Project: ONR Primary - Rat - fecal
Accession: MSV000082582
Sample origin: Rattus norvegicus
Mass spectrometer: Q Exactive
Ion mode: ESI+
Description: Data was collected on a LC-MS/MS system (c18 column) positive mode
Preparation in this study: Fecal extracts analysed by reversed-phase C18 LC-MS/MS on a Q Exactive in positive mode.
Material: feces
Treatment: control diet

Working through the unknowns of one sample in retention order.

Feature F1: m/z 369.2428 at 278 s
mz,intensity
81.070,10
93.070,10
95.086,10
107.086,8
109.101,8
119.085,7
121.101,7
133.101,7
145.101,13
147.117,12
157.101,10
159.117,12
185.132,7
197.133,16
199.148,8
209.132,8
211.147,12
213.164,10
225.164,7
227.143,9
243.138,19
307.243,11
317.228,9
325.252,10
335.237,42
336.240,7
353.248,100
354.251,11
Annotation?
Best ion formula, uncertain: C24H33O3+. A better scan would help confirm this.

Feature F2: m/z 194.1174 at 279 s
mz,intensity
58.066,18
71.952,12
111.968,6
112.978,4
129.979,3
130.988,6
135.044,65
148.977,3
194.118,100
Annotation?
Ion C11H16NO2+, likely [M]+ of C11H16NO2; structure open. Confidence 0.80.
Structure candidates for C11H16NO2 [M]+, most likely first: (4-carboxyphenyl)methyl-trimethylazanium, C[N+](C)(C)Cc1ccc(C(=O)O)cc1: 0.48; (3-carboxyphenyl)methyl-trimethylazanium, C[N+](C)(C)Cc1cccc(C(=O)O)c1: 0.03; not listed: 0.49
Peak assignments: 58.066: C3H8N+; 135.044: C8H7O2+; 194.118: precursor

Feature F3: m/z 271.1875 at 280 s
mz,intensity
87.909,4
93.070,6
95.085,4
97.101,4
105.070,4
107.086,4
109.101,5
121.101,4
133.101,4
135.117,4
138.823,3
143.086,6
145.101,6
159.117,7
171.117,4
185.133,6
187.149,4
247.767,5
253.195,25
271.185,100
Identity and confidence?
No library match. Formula: undetermined.

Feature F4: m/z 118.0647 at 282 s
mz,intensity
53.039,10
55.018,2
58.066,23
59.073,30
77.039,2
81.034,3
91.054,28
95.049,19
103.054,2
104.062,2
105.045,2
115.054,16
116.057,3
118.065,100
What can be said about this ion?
Ion formula C8H8N+; adduct and structure open.

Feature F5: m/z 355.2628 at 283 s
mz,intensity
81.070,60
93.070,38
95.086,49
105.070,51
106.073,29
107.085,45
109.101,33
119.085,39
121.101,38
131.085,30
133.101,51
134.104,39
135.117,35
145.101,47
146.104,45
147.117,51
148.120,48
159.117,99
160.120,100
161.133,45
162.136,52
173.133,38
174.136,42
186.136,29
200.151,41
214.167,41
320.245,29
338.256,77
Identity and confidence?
Best ion formula, uncertain: C24H35O2+. Confidence 0.58.
Peak assignments: 81.070: C6H9+; 93.070: C7H9+; 95.086: C7H11+; 105.070: C8H9+; 107.085: C8H11+; 109.101: C8H13+; 119.085: C9H11+; 121.101: C9H13+; 131.085: C10H11+; 133.101: C10H13+; 135.117: C10H15+; 145.101: C11H13+; 147.117: C11H15+; 159.117: C12H15+; 161.133: C12H17+; 173.133: C13H17+

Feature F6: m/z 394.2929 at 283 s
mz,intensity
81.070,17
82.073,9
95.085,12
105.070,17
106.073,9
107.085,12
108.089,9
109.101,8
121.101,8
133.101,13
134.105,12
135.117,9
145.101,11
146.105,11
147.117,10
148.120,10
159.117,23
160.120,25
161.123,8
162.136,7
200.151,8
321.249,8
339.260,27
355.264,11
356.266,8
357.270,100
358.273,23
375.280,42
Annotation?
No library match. Formula: undetermined. Small ions: 159.117 C12H15+, 147.117 C11H15+, 145.101 C11H13+, 135.117 C10H15+, 133.101 C10H13+, 121.101 C9H13+, 109.101 C8H13+, 107.085 C8H11+, 105.070 C8H9+, 95.085 C7H11+, 81.070 C6H9+.

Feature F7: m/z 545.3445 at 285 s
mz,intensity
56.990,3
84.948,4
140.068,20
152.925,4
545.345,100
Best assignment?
Best ion formula, uncertain: C30H50NaO7+. A better scan would help confirm this.

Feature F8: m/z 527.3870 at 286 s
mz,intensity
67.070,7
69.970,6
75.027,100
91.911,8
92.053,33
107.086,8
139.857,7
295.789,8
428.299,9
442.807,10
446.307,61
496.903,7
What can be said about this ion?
Best ion formula, uncertain: C29H55N2O4S+. A better scan would help confirm this. Confidence 0.75.
Peak assignments: 75.027: C3H7S+; 92.053: C3H10NS+; 107.086: C8H11+; 428.299: C27H42NOS+; 446.307: C27H44NO2S+

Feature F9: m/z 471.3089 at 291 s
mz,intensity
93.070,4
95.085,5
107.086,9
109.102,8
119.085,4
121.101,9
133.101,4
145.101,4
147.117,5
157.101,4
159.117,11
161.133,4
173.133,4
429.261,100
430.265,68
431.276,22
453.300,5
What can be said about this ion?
Ion formula C29H43O5+; adduct and structure open.

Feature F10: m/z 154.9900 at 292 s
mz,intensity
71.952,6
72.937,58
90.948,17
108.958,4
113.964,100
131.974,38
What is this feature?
Reads as inorganic or metal-containing ion. Confidence 0.80.

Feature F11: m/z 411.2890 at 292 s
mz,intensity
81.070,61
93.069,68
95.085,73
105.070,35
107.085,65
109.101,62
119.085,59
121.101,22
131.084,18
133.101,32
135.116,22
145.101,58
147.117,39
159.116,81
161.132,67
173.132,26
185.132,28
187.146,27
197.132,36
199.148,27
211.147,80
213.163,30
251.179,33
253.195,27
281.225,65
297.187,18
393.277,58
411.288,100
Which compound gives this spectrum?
Ion C27H39O3+, likely [M+H-2H2O]+ of C27H42O5; structure open. Confidence 0.72.
Peak assignments: 81.070: C6H9+; 93.069: C7H9+; 95.085: C7H11+; 105.070: C8H9+; 107.085: C8H11+; 109.101: C8H13+; 119.085: C9H11+; 121.101: C9H13+; 133.101: C10H13+; 135.116: C10H15+; 145.101: C11H13+; 147.117: C11H15+; 159.116: C12H15+; 161.132: C12H17+; 173.132: C13H17+; 185.132: C14H17+; 197.132: C15H17+; 199.148: C15H19+; 213.163: C16H21+; 251.179: C19H23+; 253.195: C19H25+; 411.288: precursor

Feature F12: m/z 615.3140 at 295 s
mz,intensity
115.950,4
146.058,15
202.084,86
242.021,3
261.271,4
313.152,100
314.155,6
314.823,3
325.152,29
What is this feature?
[M+Na]+ of C33H44N4O6, probably Urobilinogen, CCC1=C(C)C(Cc2[nH]c(Cc3[nH]c(CC4NC(=O)C(C)=C4CC)c(C)c3CCC(=O)O)c(CCC(=O)O)c2C)NC1=O. Confidence 0.73.
Structure candidates for C33H44N4O6 [M+Na]+, most likely first: Urobilinogen, CCC1=C(C)C(Cc2[nH]c(Cc3[nH]c(CC4NC(=O)C(C)=C4CC)c(C)c3CCC(=O)O)c(CCC(=O)O)c2C)NC1=O: 0.73; CCC1=C(C)C(Cc2[nH]c(Cc3[nH]c(CC4NC(=O)C(CC)=C4C)c(C)c3CCC(=O)O)c(CCC(=O)O)c2C)NC1=O: 0.08; not listed: 0.19
Peak assignments: 146.058: C7H9NNaO+; 202.084: C10H13NNaO2+; 313.152: C16H22N2NaO3+; 325.152: C17H22N2NaO3+

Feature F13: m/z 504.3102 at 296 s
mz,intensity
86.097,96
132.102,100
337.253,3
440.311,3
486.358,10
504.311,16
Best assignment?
Ion C27H47NNaO4S+, likely [M+Na]+ of C27H47NO4S; structure open. Another ion of the same compound would help confirm this. Confidence 0.79.
Peak assignments: 86.097: C5H12N+; 132.102: C6H14NO2+; 504.311: precursor

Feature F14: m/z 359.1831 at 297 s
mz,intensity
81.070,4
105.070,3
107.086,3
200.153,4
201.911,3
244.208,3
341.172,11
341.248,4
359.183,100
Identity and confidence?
Best ion formula, uncertain: C19H28NaO5+. A better scan would help confirm this. Confidence 0.82.
Peak assignments: 81.070: C6H9+; 105.070: C8H9+; 107.086: C8H11+; 341.172: C19H26NaO4+; 359.183: precursor

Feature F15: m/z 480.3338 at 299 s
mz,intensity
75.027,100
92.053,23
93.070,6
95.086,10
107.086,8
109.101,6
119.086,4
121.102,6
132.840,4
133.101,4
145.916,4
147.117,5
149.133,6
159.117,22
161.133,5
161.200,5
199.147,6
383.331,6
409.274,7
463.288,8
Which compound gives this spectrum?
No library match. Candidate ion formulas, none certain: C24H50NO6S+ (77% of fragment height). Small ions: 159.117 C12H15+, 149.133 C11H17+, 147.117 C11H15+, 121.102 C9H13+, 109.101 C8H13+, 107.086 C8H11+, 95.086 C7H11+, 93.070 C7H9+.
